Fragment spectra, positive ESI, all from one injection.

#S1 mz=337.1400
88.0757 5 (C4H10NO+) / 90.0552 10 (C3H8NO2+) / 95.0492 6 (C6H7O+) / 102.0551 28 (C4H8NO2+) / 103.0585 11 / 104.0708 7 (C4H10NO2+) / 111.0442 6 (C6H7O2+) / 116.0707 9 (C5H10NO2+) / 124.0759 5 (C7H10NO+) / 138.0917 5 (C8H12NO+) / 145.1015 6 (C11H13+) / 158.0815 7 (C7H12NO3+) / 159.0825 7 / 173.0973 7 / 176.0922 8 (C7H14NO4+) / 177.0936 9 / 185.0965 5 (C13H13O+) / 203.1057 6 / 231.1027 5 (C14H15O3+) / 246.1130 5 (C14H16NO3+ (loss of C2H5NO3)) / 259.1062 5 (C11H17NO6+•) / 263.1019 6 (C13H15N2O4+ (loss of C3H6O2)) / 273.1201 9 (C12H19NO6+•) / 274.1062 8 / 275.1403 6 (C15H19N2O3+ (loss of CH2O3)) / 277.1175 9 (C14H17N2O4+ (loss of C2H4O2)) / 287.1030 6 (C15H15N2O4+ (loss of CH6O2)) / 291.1317 13 / 292.1168 7 / 301.1157 9 / 305.1127 16 (C15H17N2O5+ (loss of CH4O)) / 305.1497 12 / 319.1281 38 (C16H19N2O5+ (loss of H2O)) / 319.1654 15 / 320.1139 11 (C16H18NO6+ (loss of NH3)) / 337.1389 100 (precursor)
Call: C16H21N2O6+; most likely C16H20N2O6 as [M+H]+. No structure assigned. Confidence 0.73. Eluted at 191 s.

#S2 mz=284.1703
87.0442 2 / 89.0599 18 (C4H9O2+) / 103.0391 2 / 117.0547 100 (C5H9O3+) / 131.0704 2 / 133.0860 16 (C6H13O3+) / 161.0811 5 / 207.1230 2 / 267.1440 19 (C11H23O7+ (loss of NH3))
Call: [M+NH4]+ of C11H22O7; best candidate, uncertain: COC(=O)COCCOCCOCCOCCO. Likely class: Carboxylic acids and derivatives. Confidence 0.69. Eluted at 198 s.
Possible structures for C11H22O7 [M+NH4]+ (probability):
69% COC(=O)COCCOCCOCCOCCO
31% something else

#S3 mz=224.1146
87.0442 1 / 136.0757 1 / 140.0819 1 (C6H10N3O+ (loss of C3H4N2O)) / 150.0912 1 / 164.0704 1 / 164.1068 2 / 166.0502 1 / 168.0771 1 (C7H10N3O2+ (loss of C2H4N2)) / 178.0866 1 / 178.1223 1 / 178.1588 1 / 192.0477 1 / 192.0657 1 / 192.1018 4 / 194.0674 2 (C7H8N5O2+ (loss of C2H6)) / 206.0818 1 / 206.1176 2 / 206.1530 1 / 208.0833 2 (C8H10N5O2+ (loss of CH4)) / 209.0909 22 (C8H11N5O2+•) / 211.0719 1 / 224.1137 100 (precursor)
Call: C9H14N5O2+; most likely C9H13N5O2 as [M+H]+. No structure assigned. Confidence 0.73. Eluted at 202 s.

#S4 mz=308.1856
81.0701 1 (C6H9+) / 104.0709 2 (C4H10NO2+) / 109.0650 1 (C7H9O+) / 121.0652 1 (C8H9O+) / 126.0915 1 (C7H12NO+) / 127.0392 1 (C6H7O3+) / 137.0601 1 (C8H9O2+) / 154.0866 2 (C8H12NO2+) / 162.0918 1 (C10H12NO+) / 169.0495 1 (C8H9O4+) / 178.1593 2 (C12H20N+) / 181.0506 2 (C9H9O4+) / 181.0863 1 (C10H13O3+) / 216.1030 1 / 222.1138 1 / 230.0819 1 / 230.1188 1 (C14H16NO2+ (loss of C3H10O2)) / 234.1129 1 (C13H16NO3+ (loss of C4H10O)) / 244.1702 1 (C16H22NO+ (loss of CH2O2 + H2O)) / 248.1097 1 / 248.1645 1 (C15H22NO2+ (loss of C2H4O2)) / 248.1864 1 / 262.1050 1 / 262.1482 1 / 262.1798 1 (C16H24NO2+ (loss of CH2O2)) / 263.1406 1 / 264.1966 3 (C16H26NO2+ (loss of CO2)) / 272.0925 1 / 272.1647 1 (C17H22NO2+ (loss of 2 H2O)) / 274.1072 2 / 276.0860 1 / 290.1032 3 / 290.1406 4 / 290.1758 3 (C17H24NO3+ (loss of H2O)) / 291.1338 6 / 308.1856 100 (precursor)
Call: Ion formula probably C17H26NO4+. Confidence 0.80. Eluted at 194 s.

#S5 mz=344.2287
89.0598 100 (C4H9O2+) / 133.0860 74 (C6H13O3+) / 147.0804 7 (C10H11O+) / 151.0756 8 (C9H11O2+) / 161.0963 7 (C11H13O+) / 173.0959 8 (C12H13O+) / 177.0911 7 (C11H13O2+) / 177.1131 20 (C8H17O4+) / 189.0908 9 (C12H13O2+) / 203.1068 8 / 217.0867 8 / 217.1227 8 / 219.1013 7 / 231.1020 9 / 235.0973 9 / 245.0809 8 / 245.1175 12 / 249.1114 10 / 263.0914 16 / 263.1283 16 / 266.1029 7 / 273.1123 8 / 280.1200 7 / 281.1022 19 / 281.1388 8 / 291.0867 15 / 291.1230 18 / 308.1138 9 / 309.0968 38 / 309.1334 27 / 312.1065 6 / 326.1190 12 / 326.1556 6 / 327.1072 25 / 327.1434 18 / 327.2016 35 (C14H31O8+ (loss of NH3))
Call: Likely heptaethylene glycol, OCCOCCOCCOCCOCCOCCOCCO or a close isomer (C14H30O8, [M+NH4]+). Confidence 0.88. Eluted at 201 s.
Possible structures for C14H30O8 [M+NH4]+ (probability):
14% heptaethylene glycol, OCCOCCOCCOCCOCCOCCOCCO
86% something else

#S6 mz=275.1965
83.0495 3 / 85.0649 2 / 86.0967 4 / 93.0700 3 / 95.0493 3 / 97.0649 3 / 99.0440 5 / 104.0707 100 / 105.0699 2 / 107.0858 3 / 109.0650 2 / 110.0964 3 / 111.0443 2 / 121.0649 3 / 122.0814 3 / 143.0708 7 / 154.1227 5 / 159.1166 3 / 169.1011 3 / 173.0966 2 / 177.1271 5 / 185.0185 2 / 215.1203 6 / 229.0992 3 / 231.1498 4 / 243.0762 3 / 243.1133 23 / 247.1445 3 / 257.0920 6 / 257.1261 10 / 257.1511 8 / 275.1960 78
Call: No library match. Ranked ion formulas (unconfirmed): C13H27N2O4+ (score 0.12, explains 63%). Fragments with one fitting formula: 154.1227 C9H16NO+, 143.0708 C7H11O3+, 104.0707 C4H10NO2+, 99.0440 C5H7O2+. Eluted at 191 s.

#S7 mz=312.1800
110.0602 3 (C6H8NO+) / 124.0760 3 (C7H10NO+) / 126.0918 3 (C7H12NO+) / 127.0389 3 (C6H7O3+) / 138.0913 3 (C8H12NO+) / 141.0553 3 (C7H9O3+) / 145.0497 5 (C6H9O4+) / 168.1026 3 (C9H14NO2+) / 190.1229 5 (C12H16NO+) / 192.1011 3 / 202.0869 3 / 206.0818 3 / 208.1329 8 (C12H18NO2+) / 220.0981 3 / 234.1124 3 (C13H16NO3+ (loss of C3H10O2)) / 234.1488 4 (C14H20NO2+ (loss of C2H6O3)) / 238.1801 3 (C14H24NO2+ (loss of C2H2O3)) / 244.0970 6 / 248.0915 4 / 248.1269 4 / 250.1800 7 (C15H24NO2+ (loss of CH2O3)) / 252.1231 4 (C13H18NO4+ (loss of C3H8O)) / 262.1056 3 / 266.1025 4 / 266.1373 4 / 276.0879 3 / 276.1239 5 / 276.1596 8 (C16H22NO3+ (loss of 2 H2O)) / 280.0808 5 / 280.1192 4 / 294.0976 10 / 294.1347 13 / 294.1703 11 (C16H24NO4+ (loss of H2O)) / 294.2065 4 / 295.1281 6 / 312.1805 100 (precursor)
Call: Ion formula probably C16H26NO5+. Another ion of the same compound would help confirm this. Confidence 0.52. Eluted at 194 s.

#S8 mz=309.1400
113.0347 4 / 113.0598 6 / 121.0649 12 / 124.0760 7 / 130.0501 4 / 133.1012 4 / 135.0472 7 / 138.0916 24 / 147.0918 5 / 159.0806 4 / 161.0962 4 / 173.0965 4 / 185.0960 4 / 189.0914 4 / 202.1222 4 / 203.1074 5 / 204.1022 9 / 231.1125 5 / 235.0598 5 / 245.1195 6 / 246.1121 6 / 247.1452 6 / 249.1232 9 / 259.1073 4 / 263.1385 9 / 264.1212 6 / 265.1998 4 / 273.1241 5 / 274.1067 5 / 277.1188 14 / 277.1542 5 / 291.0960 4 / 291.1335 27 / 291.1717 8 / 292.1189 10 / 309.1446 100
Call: Likely metal adduct ion. Confidence 0.55. Eluted at 203 s.

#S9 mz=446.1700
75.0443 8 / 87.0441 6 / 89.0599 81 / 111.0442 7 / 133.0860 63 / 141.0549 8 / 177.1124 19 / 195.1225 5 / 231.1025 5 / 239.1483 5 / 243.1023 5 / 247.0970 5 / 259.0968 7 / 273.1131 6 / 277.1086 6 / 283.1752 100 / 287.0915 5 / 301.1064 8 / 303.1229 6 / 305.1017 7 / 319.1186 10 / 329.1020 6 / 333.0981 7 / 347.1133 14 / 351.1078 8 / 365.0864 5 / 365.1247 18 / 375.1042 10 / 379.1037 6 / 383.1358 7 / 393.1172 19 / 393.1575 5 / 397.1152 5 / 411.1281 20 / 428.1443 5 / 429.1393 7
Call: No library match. No formula scored well. Fragments with one fitting formula: 141.0549 C7H9O3+, 133.0860 C6H13O3+, 111.0442 C6H7O2+, 89.0599 C4H9O2+, 87.0441 C4H7O2+, 75.0443 C3H7O2+. Often a marker: 133.0860 (polyethylene glycol unit), 89.0599 (polyethylene glycol unit); isomers are possible. Eluted at 198 s.

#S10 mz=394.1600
83.0494 12 (C5H7O+) / 86.0601 11 (C4H8NO+) / 95.0493 19 (C6H7O+) / 96.0445 75 (C5H6NO+) / 102.0552 13 (C4H8NO2+) / 104.0707 33 (C4H10NO2+) / 110.0602 14 (C6H8NO+) / 113.0707 21 (C5H9N2O+) / 114.0551 12 (C5H8NO2+) / 124.0757 11 (C7H10NO+) / 125.0711 51 (C6H9N2O+) / 137.0712 47 (C7H9N2O+) / 138.0552 53 (C7H8NO2+) / 139.0391 12 (C7H7O3+) / 155.0703 38 (C8H11O3+) / 155.0819 100 (C7H11N2O2+) / 166.0867 13 (C9H12NO2+) / 167.0820 80 (C8H11N2O2+) / 196.1085 36 (C9H14N3O2+) / 197.0927 84 (C9H13N2O3+) / 199.0967 51 (C10H15O4+) / 238.1197 13 (C11H16N3O3+) / 256.1288 32 (C11H18N3O4+) / 264.1447 14 / 316.1235 13 / 330.1366 15 / 331.1320 13 / 334.1322 14 / 348.1502 15 / 349.1418 11 / 358.1303 13 / 359.1203 13 / 362.1318 18 / 376.1036 15 / 376.1414 53 / 377.1289 34
Call: Ion formula probably C18H24N3O7+. Confidence 0.60. Eluted at 201 s.

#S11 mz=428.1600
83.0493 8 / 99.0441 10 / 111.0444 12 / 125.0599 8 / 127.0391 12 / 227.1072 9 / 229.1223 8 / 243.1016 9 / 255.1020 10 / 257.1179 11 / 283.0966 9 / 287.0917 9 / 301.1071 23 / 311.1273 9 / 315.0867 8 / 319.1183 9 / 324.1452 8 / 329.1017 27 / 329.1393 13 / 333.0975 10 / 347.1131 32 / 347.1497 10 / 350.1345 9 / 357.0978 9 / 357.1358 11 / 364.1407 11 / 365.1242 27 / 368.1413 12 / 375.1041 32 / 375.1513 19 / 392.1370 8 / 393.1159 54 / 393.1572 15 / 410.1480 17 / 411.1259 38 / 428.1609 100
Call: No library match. No formula scored well. Fragments with one fitting formula: 127.0391 C6H7O3+, 125.0599 C7H9O2+, 111.0444 C6H7O2+, 99.0441 C5H7O2+, 83.0493 C5H7O+. Eluted at 194 s.

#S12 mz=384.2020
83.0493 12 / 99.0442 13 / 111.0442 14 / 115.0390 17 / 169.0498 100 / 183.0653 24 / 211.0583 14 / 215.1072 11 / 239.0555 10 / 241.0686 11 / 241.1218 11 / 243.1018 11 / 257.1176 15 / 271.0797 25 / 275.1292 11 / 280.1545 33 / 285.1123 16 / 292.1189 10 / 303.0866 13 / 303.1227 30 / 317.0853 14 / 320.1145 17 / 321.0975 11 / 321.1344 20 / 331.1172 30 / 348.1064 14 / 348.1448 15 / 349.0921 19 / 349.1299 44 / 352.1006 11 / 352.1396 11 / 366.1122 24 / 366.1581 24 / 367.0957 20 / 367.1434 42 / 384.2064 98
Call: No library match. No formula scored well. Fragments with one fitting formula: 169.0498 C8H9O4+, 115.0390 C5H7O3+, 111.0442 C6H7O2+, 99.0442 C5H7O2+, 83.0493 C5H7O+. Eluted at 206 s.

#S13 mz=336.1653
83.0494 18 (C5H7O+) / 86.0602 26 (C4H8NO+) / 90.0550 31 (C3H8NO2+) / 95.0492 24 (C6H7O+) / 96.0809 27 (C6H10N+) / 102.0551 84 (C4H8NO2+) / 104.0708 81 (C4H10NO2+) / 109.0649 19 (C7H9O+) / 111.0443 20 (C6H7O2+) / 122.0813 19 (C4H12NO3+) / 124.0759 20 (C7H10NO+) / 125.0601 30 (C7H9O2+) / 128.0708 22 (C6H10NO2+) / 139.0751 22 (C8H11O2+) / 151.0758 25 (C9H11O2+) / 158.0812 21 (C7H12NO3+) / 167.0709 18 (C9H11O3+) / 176.0920 37 (C7H14NO4+) / 200.0917 19 (C9H14NO4+) / 258.1135 24 / 272.0942 23 / 272.1296 24 / 274.1800 26 / 276.1249 22 / 283.1179 24 (C14H19O6+ (loss of 2 H2O + NH3)) / 290.1038 21 / 290.1403 49 / 290.1762 18 / 291.1334 27 / 300.1592 20 / 304.1215 27 / 318.0983 46 / 318.1375 100 / 318.1715 48 / 318.2075 24 / 319.1334 41
Call: Ion formula probably C14H26NO8+. A better scan would help confirm this. Confidence 0.80. Eluted at 197 s.
Possible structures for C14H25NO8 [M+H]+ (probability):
26% Validoxylamine A, OCC1=CC(NC2CC(CO)C(O)C(O)C2O)C(O)C(O)C1O
9% Acarviosin, COC1OC(C)C(NC2C=C(CO)C(O)C(O)C2O)C(O)C1O
3% NC1C=C(CO)C(OC2CC(CO)C(O)C(O)C2O)C(O)C1O
62% something else

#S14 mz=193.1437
79.0544 3 / 83.0604 5 / 91.0544 10 (C7H7+) / 93.0698 5 (C7H9+) / 96.0445 3 / 99.0805 10 (C6H11O+ (loss of C3H10O3)) / 105.0699 17 (C8H9+ (loss of CH12O4)) / 109.0650 3 / 109.0762 7 / 117.0910 100 (C6H13O2+ (loss of C3H8O2)) / 118.0650 3 / 119.0491 9 / 119.0855 11 / 120.0528 6 / 121.0648 3 / 123.0805 6 (C8H11O+ (loss of CH10O3)) / 133.0655 10 / 133.1014 10 / 135.0915 3 / 137.0962 3 / 147.0554 3 / 147.0805 16 / 147.1167 8 / 149.0966 3 / 149.1073 4 / 150.0912 3 / 151.0756 6 / 151.0868 29 / 161.0712 14 / 165.0547 3 / 165.0903 6 / 175.0385 5 / 175.0755 10 / 175.1112 4 / 176.0712 6 / 178.0448 8
Call: C9H21O4+; most likely C9H20O4 as [M+H]+. No structure assigned. Confidence 0.87. Eluted at 205 s.

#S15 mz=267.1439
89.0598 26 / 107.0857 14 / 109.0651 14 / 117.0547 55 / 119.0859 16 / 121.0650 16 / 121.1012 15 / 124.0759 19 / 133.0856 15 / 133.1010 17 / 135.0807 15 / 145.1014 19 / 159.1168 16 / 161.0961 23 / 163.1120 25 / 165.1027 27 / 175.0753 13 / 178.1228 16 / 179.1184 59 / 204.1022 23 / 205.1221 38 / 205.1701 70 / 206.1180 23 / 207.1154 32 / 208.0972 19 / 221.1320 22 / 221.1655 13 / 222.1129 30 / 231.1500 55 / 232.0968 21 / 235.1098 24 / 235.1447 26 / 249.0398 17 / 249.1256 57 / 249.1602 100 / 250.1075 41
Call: C11H23O7+; most likely C11H22O7 as [M+H]+. No structure assigned. Eluted at 204 s.

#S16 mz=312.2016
84.0809 6 / 89.0598 26 (C4H9O2+) / 99.0441 18 (C5H7O2+) / 100.0473 9 / 101.0599 18 (C5H9O2+) / 117.0548 100 (C5H9O3+) / 133.0861 25 (C6H13O3+) / 145.0862 9 (C7H13O3+) / 161.0811 12 (C7H13O4+) / 176.0704 10 / 206.0804 8 / 208.1332 13 (C12H18NO2+) / 220.0978 7 / 234.0766 8 / 234.1126 10 / 248.0916 9 / 248.1278 12 / 250.1087 7 / 250.1442 7 / 252.1237 7 / 262.0712 11 / 262.1074 7 / 266.1020 11 / 266.1388 8 / 267.1445 61 (C11H23O7+ (loss of C2H7N)) / 268.0726 9 / 276.0874 9 / 276.1236 16 / 277.1106 7 / 280.1192 9 / 294.0975 27 / 294.1344 35 / 294.1709 11 / 294.2049 35 / 295.1268 17 / 295.1744 6 (C13H27O7+ (loss of NH3))
Call: C13H30NO7+; most likely C13H26O7 as [M+NH4]+. No structure assigned. Confidence 0.74. Eluted at 200 s.

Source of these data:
Source given for the study: environmental samples
Acquired on: Q Exactive
Preparation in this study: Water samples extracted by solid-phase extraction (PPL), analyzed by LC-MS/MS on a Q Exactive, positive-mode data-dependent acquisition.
Setting: coral reef, Moorea
Material: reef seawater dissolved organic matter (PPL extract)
Extract: solid-phase extraction (PPL)
Data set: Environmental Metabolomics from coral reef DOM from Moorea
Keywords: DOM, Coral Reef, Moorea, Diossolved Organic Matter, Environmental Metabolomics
